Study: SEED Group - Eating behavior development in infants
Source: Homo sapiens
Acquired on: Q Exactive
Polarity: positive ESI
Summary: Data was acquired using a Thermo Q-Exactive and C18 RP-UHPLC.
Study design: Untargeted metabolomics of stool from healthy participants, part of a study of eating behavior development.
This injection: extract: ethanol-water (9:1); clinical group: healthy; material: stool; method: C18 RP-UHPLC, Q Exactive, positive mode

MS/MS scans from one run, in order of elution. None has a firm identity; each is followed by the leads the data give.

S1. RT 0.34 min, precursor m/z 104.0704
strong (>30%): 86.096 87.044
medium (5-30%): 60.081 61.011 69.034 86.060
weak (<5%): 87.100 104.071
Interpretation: Likely gamma-Aminobutyric acid, NCCCC(=O)O (C4H9NO2, [M+H]+). Likely class: Carboxylic acids and derivatives.
Peak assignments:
- 60.081 C3H10N+
- 69.034 C4H5O+
- 86.060 C4H8NO+
- 87.044 C4H7O2+
- 104.071 C4H10NO2+ (precursor)
Candidates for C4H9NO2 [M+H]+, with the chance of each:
- gamma-Aminobutyric acid, NCCCC(=O)O 75%
- not listed 25%

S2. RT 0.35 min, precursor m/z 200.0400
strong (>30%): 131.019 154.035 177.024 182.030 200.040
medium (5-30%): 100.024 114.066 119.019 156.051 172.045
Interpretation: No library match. No formula scored well. Losses from the precursor: H2O to 182.030, CO to 172.045, CO2 to 156.051, CH2O2 to 154.035.

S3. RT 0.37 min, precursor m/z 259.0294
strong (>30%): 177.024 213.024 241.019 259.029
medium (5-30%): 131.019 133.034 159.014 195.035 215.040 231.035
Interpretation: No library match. Formula candidates: C10H12ClN2O2S+ (62% of fragment height); C9H12N2O3PS+ (69% of fragment height). The first would be C10H11ClN2O2S as [M+H]+. Under C10H12ClN2O2S+: fragment formulas: 241.019 C10H10ClN2OS+, 231.035 C9H12ClN2OS+, 215.040 C9H12ClN2S+, 213.024 C9H10ClN2S+, 177.024 C6H10ClN2S+. Losses from the precursor: H2O to 241.019, CO to 231.035, CO2 to 215.040, CH2O2 to 213.024.

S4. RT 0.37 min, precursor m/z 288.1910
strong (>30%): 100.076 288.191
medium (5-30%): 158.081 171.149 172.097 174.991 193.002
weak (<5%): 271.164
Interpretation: Likely N1-acetyl,N8-succinylspermidine, CC(=O)NCCCNCCCCNC(=O)CCC(=O)O (C13H25N3O4, [M+H]+).
Peak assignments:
- 100.076 C5H10NO+ (*CCCNC(C)=O)
- 158.081 C7H12NO3+ (*CCCNC(=O)CCC(=O)O)
- 171.149 C9H19N2O+ (*CCCCNCCCNC(C)=O)
- 172.097 C8H14NO3+ (*CCCCNC(=O)CCC(=O)O)
- 271.164 C13H23N2O4+
- 288.191 C13H26N3O4+ (precursor)
Candidates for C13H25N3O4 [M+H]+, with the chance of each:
- N1-acetyl,N8-succinylspermidine, CC(=O)NCCCNCCCCNC(=O)CCC(=O)O 72%
- N1-succinyl,N8-acetylspermidine, CC(=O)NCCCCNCCCNC(=O)CCC(=O)O 6%
- not listed 22%

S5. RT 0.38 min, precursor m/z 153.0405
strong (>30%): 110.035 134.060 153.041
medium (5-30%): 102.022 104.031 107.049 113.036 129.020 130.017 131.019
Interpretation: Ion formula probably C5H5N4O2+.

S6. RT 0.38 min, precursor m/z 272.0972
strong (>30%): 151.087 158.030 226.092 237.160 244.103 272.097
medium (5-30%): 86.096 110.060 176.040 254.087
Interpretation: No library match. No formula scored well. Losses from the precursor: H2O to 254.087, CO to 244.103, CH2O2 to 226.092.

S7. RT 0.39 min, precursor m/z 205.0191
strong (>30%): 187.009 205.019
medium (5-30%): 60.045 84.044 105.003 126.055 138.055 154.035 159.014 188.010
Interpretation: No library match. Formula candidates: C6H10N2O2PS+ (55% of fragment height). Losses from the precursor: H2O to 187.009, CH2O2 to 159.014.

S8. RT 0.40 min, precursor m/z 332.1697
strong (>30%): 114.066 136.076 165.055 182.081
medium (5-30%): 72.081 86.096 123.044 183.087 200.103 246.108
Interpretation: Ion formula probably C15H26NO7+.
Peak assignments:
- 72.081 C4H10N+
- 86.096 C5H12N+
- 123.044 C7H7O2+
- 136.076 C8H10NO+
- 165.055 C9H9O3+
- 182.081 C9H12NO3+

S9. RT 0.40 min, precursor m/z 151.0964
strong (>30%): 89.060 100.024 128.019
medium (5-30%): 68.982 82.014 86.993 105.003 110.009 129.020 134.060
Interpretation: Ion formula C6H15O4+; adduct and structure open. Much of the strong signal is not assigned to this ion.

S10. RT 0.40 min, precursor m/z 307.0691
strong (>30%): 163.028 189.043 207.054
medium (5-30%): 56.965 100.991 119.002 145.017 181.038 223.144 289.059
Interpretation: Reads as metal adduct ion.

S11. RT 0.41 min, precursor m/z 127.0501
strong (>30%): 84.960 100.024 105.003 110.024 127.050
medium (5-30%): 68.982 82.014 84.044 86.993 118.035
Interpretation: Likely Thymine, Cc1cnc(O)nc1O (C5H6N2O2, [M+H]+). Much of the strong signal is not assigned to this ion.

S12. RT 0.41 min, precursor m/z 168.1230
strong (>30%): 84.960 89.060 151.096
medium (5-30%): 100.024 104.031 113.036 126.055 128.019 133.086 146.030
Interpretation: Tentatively Triethylene glycol, OCCOCCOCCO (C6H14O4, [M+NH4]+). Likely class: Organooxygen compounds.
Peak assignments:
- 89.060 C4H9O2+
- 151.096 C6H15O4+
Candidates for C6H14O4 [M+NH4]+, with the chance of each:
- Triethylene glycol, OCCOCCOCCO 69%
- 1-[1-(1-hydroxyethoxy)ethoxy]ethanol, CC(O)OC(C)OC(C)O 4%
- not listed 27%

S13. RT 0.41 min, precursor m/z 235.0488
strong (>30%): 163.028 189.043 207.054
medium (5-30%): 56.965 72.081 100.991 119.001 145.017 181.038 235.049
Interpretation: Reads as metal adduct ion.

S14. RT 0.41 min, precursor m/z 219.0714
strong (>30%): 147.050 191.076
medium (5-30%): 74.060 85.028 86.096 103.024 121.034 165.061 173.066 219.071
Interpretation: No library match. No formula scored well. Losses from the precursor: CO to 191.076, CH2O2 to 173.066.

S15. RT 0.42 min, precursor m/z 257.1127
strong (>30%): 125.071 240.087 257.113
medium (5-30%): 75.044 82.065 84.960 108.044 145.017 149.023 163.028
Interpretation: Likely formula C11H16N2O5 ([M+H]+, ion C11H17N2O5+).
Peak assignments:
- 75.044 C3H7O2+
- 82.065 C5H8N+
- 108.044 C6H6NO+
- 125.071 C6H9N2O+
- 149.023 C8H5O3+
- 240.087 C11H14NO5+
- 257.113 C11H17N2O5+ (precursor)
Candidates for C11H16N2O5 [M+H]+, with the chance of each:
- 1-(beta-Ribofuranosyl)-1,4-dihydronicotinamide, NC(=O)C1=CN(C2OC(CO)C(O)C2O)C=CC1 38%
- NC(=O)C1=CN(C2OC(CO)C(O)C2O)CC=C1 16%
- NC(=O)C1=CC=CN(C2OC(CO)C(O)C2O)C1 11%
- not listed 35%

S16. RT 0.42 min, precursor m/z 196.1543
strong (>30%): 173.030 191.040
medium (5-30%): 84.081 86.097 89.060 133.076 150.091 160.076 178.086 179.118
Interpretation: Ion formula probably C8H22NO4+. This scan alone may not settle the call. Much of the strong signal is not assigned to this ion.

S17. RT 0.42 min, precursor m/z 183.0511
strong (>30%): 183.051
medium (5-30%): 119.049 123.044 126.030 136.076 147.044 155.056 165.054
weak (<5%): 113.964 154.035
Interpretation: Likely formula C6H6N4O3 ([M+H]+, ion C6H7N4O3+).

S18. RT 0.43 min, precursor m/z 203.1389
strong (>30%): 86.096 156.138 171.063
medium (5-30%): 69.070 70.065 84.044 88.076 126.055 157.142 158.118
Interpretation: Ion formula probably C9H19N2O3+.

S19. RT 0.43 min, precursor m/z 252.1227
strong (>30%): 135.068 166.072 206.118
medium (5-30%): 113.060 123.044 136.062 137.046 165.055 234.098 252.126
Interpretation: Likely formula C13H17NO4 ([M+H]+, ion C13H18NO4+). Likely class: Carboxylic acids and derivatives.
Peak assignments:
- 113.060 C6H9O2+
- 123.044 C7H7O2+
- 135.068 C8H9NO+•
- 165.055 C9H9O3+
- 206.118 C12H16NO2+
- 252.126 C13H18NO4+ (precursor)
Candidates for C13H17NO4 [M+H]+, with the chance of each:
- CC(C)C(=O)NC(Cc1ccc(O)cc1)C(=O)O 14%
- 3-(4-hydroxyphenyl)-2-(4-oxobutylamino)propanoic acid, O=CCCCNC(Cc1ccc(O)cc1)C(=O)O 12%
- 3-(4-hydroxyphenyl)-2-(2-oxobutylamino)propanoic acid, CCC(=O)CNC(Cc1ccc(O)cc1)C(=O)O 8%
- not listed 66%

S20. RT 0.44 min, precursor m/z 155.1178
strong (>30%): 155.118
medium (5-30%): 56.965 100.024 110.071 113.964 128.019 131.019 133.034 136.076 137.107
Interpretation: Ion formula C8H15N2O+; adduct and structure open.

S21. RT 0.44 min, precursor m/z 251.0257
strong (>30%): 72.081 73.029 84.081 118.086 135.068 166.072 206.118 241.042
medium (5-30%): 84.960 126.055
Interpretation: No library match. No formula scored well. By mass alone: 126.055 C6H8NO2+, 73.029 C3H5O2+.

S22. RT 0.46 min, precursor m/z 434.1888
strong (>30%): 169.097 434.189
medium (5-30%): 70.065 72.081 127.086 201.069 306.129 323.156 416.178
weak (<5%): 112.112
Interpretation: Likely formula C17H31N5O4S2 ([M+H]+, ion C17H32N5O4S2+). Likely class: Carboxylic acids and derivatives.
Peak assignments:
- 70.065 C4H8N+
- 72.081 C4H10N+
- 112.112 C7H14N+
- 127.086 C6H11N2O+
- 169.097 C8H13N2O2+
- 306.129 C12H24N3O2S2+
- 323.156 C12H27N4O2S2+
- 416.178 C17H30N5O3S2+
- 434.189 C17H32N5O4S2+ (precursor)

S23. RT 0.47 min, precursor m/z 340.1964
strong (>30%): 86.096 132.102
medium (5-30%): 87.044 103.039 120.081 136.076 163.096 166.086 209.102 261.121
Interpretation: Ion formula probably C14H30NO8+.
Peak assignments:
- 86.096 C5H12N+
- 87.044 C4H7O2+
- 103.039 C4H7O3+
- 120.081 C8H10N+
- 132.102 C6H14NO2+
- 136.076 C8H10NO+
- 163.096 C7H15O4+
- 166.086 C9H12NO2+
- 209.102 C8H17O6+

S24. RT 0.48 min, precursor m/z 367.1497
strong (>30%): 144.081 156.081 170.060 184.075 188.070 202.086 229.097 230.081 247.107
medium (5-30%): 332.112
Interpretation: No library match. Formula candidates: C17H23N2O7+ (96% of fragment height). The first would be C17H22N2O7 as [M+H]+. Under C17H23N2O7+: fragment formulas: 332.112 C17H18NO6+, 247.107 C13H15N2O3+, 230.081 C13H12NO3+, 229.097 C13H13N2O2+, 202.086 C12H12NO2+, 188.070 C11H10NO2+, 184.075 C12H10NO+, 170.060 C11H8NO+, 156.081 C11H10N+, 144.081 C10H10N+. Losses from the precursor: H2O + NH3 to 332.112.

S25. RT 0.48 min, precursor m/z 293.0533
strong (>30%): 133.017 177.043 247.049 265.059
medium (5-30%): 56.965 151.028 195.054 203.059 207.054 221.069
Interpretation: Likely calcium adduct ion: CaC9H17O8+.

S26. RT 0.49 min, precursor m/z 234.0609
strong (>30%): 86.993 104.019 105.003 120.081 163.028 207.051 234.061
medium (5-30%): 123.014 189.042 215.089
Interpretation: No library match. No formula scored well.

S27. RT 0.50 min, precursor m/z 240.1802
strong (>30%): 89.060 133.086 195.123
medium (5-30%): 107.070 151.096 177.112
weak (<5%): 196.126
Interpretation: Likely 3,6,9,12-Tetraoxatetradecan-1-ol, CCOCCOCCOCCOCCO (C10H22O5, [M+NH4]+). Likely class: Organooxygen compounds.
Peak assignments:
- 89.060 C4H9O2+
- 107.070 C4H11O3+ (*OCCOCCO)
- 151.096 C6H15O4+ (*OCCOCCOCCO)
- 177.112 C8H17O4+
- 195.123 C8H19O5+
Candidates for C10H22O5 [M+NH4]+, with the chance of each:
- 3,6,9,12-Tetraoxatetradecan-1-ol, CCOCCOCCOCCOCCO 73%
- not listed 27%

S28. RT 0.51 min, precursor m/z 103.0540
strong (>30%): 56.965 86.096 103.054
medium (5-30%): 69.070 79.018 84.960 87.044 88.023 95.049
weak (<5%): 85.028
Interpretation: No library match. No formula scored well.

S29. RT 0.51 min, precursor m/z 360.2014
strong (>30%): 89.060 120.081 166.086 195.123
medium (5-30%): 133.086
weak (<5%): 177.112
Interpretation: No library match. Formula candidates: C17H30NO7+ (88% of fragment height). Under C17H30NO7+: assigned ions: 195.123 C8H19O5+, 177.112 C8H17O4+, 166.086 C9H12NO2+, 89.060 C4H9O2+.

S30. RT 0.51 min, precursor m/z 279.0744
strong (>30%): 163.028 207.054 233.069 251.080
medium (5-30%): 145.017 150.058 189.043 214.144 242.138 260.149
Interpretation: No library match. No formula scored well. Losses from the precursor: CO to 251.080, CH2O2 to 233.069.

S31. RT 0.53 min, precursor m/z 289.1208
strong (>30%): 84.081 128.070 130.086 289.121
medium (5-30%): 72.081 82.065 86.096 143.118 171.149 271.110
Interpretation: Ion formula probably C12H21N2O4S+. This ion alone may not settle the call.
Peak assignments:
- 72.081 C4H10N+
- 82.065 C5H8N+
- 84.081 C5H10N+
- 86.096 C5H12N+
- 128.070 C6H10NO2+
- 130.086 C6H12NO2+
- 143.118 C7H15N2O+
- 171.149 C9H19N2O+
- 271.110 C12H19N2O3S+
- 289.121 C12H21N2O4S+ (precursor)

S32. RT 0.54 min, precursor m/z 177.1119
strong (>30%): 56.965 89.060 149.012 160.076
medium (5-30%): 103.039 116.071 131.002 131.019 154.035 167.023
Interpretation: The ion at 89.060 would be the monomer if this is a proton-bound dimer. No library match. No formula scored well. By mass alone: 116.071 C5H10NO2+, 103.039 C4H7O3+, 89.060 C4H9O2+. Often a marker: 89.060 (polyethylene glycol unit); isomers are possible.

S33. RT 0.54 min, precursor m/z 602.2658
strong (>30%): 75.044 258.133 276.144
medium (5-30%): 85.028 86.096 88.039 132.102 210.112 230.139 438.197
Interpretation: Likely formula C24H43NO16 ([M+H]+, ion C24H44NO16+).
Peak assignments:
- 75.044 C3H7O2+
- 85.028 C4H5O2+
- 86.096 C5H12N+
- 88.039 C3H6NO2+
- 132.102 C6H14NO2+
- 210.112 C11H16NO3+
- 230.139 C11H20NO4+
- 258.133 C12H20NO5+
- 276.144 C12H22NO6+
- 438.197 C18H32NO11+

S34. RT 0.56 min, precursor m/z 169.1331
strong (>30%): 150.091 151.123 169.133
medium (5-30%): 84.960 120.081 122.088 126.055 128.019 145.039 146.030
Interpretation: Ion formula C9H17N2O+; adduct and structure open.
